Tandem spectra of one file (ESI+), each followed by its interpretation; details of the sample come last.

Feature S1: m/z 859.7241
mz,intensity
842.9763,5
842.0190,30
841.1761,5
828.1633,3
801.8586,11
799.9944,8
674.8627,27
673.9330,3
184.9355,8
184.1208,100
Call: Probably SM 44:1;O3, C49H99N2O7P, as [M+H]+. This scan alone may not settle the call. Estimated probability 0.76. Retention 3747 s.

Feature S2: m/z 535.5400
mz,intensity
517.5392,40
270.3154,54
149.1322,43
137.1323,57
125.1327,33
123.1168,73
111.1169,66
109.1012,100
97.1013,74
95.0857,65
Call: Low-mass fragments fit 149.1322 C11H17+, 137.1323 C10H17+, 125.1327 C9H17+, 123.1168 C9H15+, 111.1169 C8H15+, 109.1012 C8H13+, 97.1013 C7H13+, 95.0857 C7H11+. Tentative formulas, best first: C36H71O2+, score 0.23. Retention 3748 s.

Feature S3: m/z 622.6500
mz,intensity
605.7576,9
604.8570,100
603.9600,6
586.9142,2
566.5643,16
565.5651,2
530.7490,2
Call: Reads as inorganic or metal-containing ion. This scan alone may not settle the call. Estimated probability 0.78. Retention 3752 s.

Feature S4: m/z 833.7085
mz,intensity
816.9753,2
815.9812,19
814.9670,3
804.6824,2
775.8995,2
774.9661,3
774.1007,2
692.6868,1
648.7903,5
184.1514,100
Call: Composition C47H98N2O7P+; not identified further. This scan alone may not settle the call. Some main peaks are unassigned, so the spectrum may be mixed. Retention 3754 s.

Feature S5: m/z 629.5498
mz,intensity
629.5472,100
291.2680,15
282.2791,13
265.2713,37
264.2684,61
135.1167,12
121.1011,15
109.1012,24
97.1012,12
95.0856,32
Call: Reads as inorganic or metal-containing ion. This scan alone may not settle the call. Estimated probability 0.76. Retention 3755 s.

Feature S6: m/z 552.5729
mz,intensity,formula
534.5586,100,C36H72NO+ (loss of H2O)
522.5616,6,C35H72NO+ (loss of CH2O)
300.3260,7,C19H42NO+
296.3311,36,C20H42N+
285.2982,18,
284.2948,19,C18H38NO+
270.3157,8,C18H40N+
267.2685,16,C18H35O+
253.2525,13,C17H33O+
95.0857,7,C7H11+
Call: Ion C36H74NO2+, likely [M+H]+ of C36H73NO2; structure open. Estimated probability 0.87. Retention 3758 s.
Possible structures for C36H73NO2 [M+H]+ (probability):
N-(1-hydroxyoctadecan-2-yl)octadecanamide, CCCCCCCCCCCCCCCCCC(=O)NC(CO)CCCCCCCCCCCCCCCC, p=0.08
CCCCCCCCCCCCCCCCCCNC(CO)C(=O)CCCCCCCCCCCCCCC (in silico), p=0.06
something else, p=0.86

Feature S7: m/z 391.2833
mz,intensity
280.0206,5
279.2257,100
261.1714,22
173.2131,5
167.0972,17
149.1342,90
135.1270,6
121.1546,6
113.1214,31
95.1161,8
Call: Composition C24H39O4+; not identified further. This scan alone may not settle the call. Some main peaks are unassigned, so the spectrum may be mixed. Retention 3758 s.

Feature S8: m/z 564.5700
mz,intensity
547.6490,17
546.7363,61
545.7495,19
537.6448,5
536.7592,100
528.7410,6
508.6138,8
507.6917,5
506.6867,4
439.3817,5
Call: Ion formula probably C37H74NO2+. This scan alone may not settle the call. Retention 3759 s.

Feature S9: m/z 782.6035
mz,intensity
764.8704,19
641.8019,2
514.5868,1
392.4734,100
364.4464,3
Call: Ion formula probably C45H85NO7P+. Some main peaks are unassigned, so the spectrum may be mixed. Retention 3760 s.

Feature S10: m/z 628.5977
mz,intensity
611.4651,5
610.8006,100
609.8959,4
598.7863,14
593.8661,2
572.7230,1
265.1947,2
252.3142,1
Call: Reads as inorganic or metal-containing ion. This scan alone may not settle the call. Estimated probability 0.78. Retention 3761 s.

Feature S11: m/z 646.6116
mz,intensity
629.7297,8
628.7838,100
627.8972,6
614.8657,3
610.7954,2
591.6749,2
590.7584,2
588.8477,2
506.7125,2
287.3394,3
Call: Composition C42H80NO3+; not identified further. This scan alone may not settle the call. Some main peaks are unassigned, so the spectrum may be mixed. Retention 3761 s.

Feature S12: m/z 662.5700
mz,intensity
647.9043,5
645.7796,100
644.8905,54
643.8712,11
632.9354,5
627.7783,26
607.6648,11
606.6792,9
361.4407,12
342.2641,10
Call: Composition C41H76NO5+; not identified further. This scan alone may not settle the call. Retention 3764 s.

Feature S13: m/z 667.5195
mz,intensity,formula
611.4580,24,C39H64O3P+ (loss of C4H8)
555.3952,100,C35H56O3P+
499.3329,27,C31H48O3P+
485.3175,10,C30H46O3P+
471.3013,12,C29H44O3P+
457.2864,8,C28H42O3P+
443.2703,13,C27H40O3P+
429.2545,11,C26H38O3P+
415.2388,4,
401.2235,6,C24H34O3P+
Call: Ion formula probably C43H72O3P+. Estimated probability 0.51. Retention 3764 s.

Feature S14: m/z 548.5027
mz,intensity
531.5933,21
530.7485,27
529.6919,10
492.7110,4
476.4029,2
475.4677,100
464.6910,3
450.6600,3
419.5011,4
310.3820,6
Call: Ion formula probably C35H66NO3+. This scan alone may not settle the call. Some main peaks are unassigned, so the spectrum may be mixed. Retention 3766 s.

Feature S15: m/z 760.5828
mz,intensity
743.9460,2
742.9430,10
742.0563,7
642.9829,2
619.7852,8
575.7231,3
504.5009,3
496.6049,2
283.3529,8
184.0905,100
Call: Ion formula probably C42H83NO8P+. This scan alone may not settle the call. Some main peaks are unassigned, so the spectrum may be mixed. Retention 3770 s.

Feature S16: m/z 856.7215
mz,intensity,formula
797.6202,22,
676.6584,13,
673.6271,100,
531.9033,6,
524.5255,6,
328.3205,8,C20H42NO2+
318.7867,5,
310.3110,7,C20H40NO+
184.0731,25,C5H15NO4P+
146.9820,8,
Call: Ion formula probably C49H99N3O6P+. This ion alone may not settle the call. Estimated probability 0.53. Retention 3770 s.

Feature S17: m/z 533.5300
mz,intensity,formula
515.5179,66,C36H67O+ (loss of H2O)
155.1066,38,C9H15O2+
151.1479,42,C11H19+
137.1323,63,C10H17+
123.1168,83,C9H15+
113.0597,32,C6H9O2+
111.1168,57,C8H15+
109.1012,100,C8H13+
97.1012,64,C7H13+
95.0856,66,C7H11+
Call: Ion C36H69O2+, likely [M+H]+ of C36H68O2; structure open. Estimated probability 0.87. Retention 3771 s.

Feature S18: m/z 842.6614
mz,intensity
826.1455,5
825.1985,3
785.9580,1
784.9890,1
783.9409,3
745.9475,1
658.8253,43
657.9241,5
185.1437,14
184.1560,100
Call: Ion formula probably C48H93NO8P+. Some main peaks are unassigned, so the spectrum may be mixed. Retention 3773 s.

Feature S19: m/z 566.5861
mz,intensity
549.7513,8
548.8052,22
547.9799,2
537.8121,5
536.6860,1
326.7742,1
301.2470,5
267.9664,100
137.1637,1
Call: Ion formula probably C37H76NO2+. Retention 3776 s.

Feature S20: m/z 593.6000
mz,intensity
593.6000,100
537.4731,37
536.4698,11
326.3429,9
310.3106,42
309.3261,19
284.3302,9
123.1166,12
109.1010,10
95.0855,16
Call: Low-mass fragments fit 123.1166 C9H15+, 109.1010 C8H13+, 95.0855 C7H11+. Retention 3778 s.

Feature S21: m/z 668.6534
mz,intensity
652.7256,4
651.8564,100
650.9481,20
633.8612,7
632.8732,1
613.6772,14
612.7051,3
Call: Composition C42H86NO4+; not identified further. This scan alone may not settle the call. Some main peaks are unassigned, so the spectrum may be mixed. Retention 3780 s.

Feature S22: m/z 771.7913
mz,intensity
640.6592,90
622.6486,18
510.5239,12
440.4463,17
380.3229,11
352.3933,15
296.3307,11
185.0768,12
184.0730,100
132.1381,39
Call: Low-mass fragments fit 132.1381 C7H18NO+. Retention 3782 s.

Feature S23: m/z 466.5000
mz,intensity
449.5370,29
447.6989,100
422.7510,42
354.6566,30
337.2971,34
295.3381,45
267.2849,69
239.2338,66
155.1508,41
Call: Ion formula probably C31H64NO+. This scan alone may not settle the call. Retention 3785 s.

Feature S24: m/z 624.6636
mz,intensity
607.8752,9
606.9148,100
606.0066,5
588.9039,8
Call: Reads as inorganic or metal-containing ion. This scan alone may not settle the call. Estimated probability 0.77. Retention 3789 s.

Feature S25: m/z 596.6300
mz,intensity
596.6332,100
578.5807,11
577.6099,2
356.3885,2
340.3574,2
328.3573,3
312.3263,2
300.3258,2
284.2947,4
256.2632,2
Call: Reads as inorganic or metal-containing ion. This scan alone may not settle the call. Estimated probability 0.74. Retention 3790 s.

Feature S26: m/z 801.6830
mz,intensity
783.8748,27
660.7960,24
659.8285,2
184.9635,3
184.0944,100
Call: Ion formula probably C46H94N2O6P+. Retention 3793 s.

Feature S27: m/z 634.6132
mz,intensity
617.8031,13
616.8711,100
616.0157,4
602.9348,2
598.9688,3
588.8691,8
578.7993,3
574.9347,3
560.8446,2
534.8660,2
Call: Ion formula probably C41H80NO3+. This scan alone may not settle the call. Retention 3797 s.

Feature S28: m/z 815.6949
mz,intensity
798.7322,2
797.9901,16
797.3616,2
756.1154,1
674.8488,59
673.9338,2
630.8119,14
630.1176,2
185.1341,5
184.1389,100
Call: Ion formula probably C47H96N2O6P+. This scan alone may not settle the call. Retention 3799 s.

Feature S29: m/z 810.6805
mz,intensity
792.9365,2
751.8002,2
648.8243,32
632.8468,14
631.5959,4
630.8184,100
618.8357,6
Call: Composition C48H92NO8+; not identified further. This scan alone may not settle the call. Some main peaks are unassigned, so the spectrum may be mixed. Retention 3800 s.

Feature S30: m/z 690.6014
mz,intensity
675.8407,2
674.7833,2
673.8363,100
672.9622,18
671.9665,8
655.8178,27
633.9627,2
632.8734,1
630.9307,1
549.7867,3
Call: Composition C43H80NO5+; not identified further. This scan alone may not settle the call. Some main peaks are unassigned, so the spectrum may be mixed. Retention 3805 s.

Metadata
Sample origin: Homo sapiens
Acquired on: LTQ Orbitrap Velos
Study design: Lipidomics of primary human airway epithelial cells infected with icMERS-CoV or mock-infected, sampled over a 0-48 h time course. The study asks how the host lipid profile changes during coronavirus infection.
This injection: time: 12 h; method: lipidomics LC-MS/MS positive mode, HSS T3 column, LTQ Orbitrap Velos; treatment: mock infection; material: primary human airway epithelial cells
Project: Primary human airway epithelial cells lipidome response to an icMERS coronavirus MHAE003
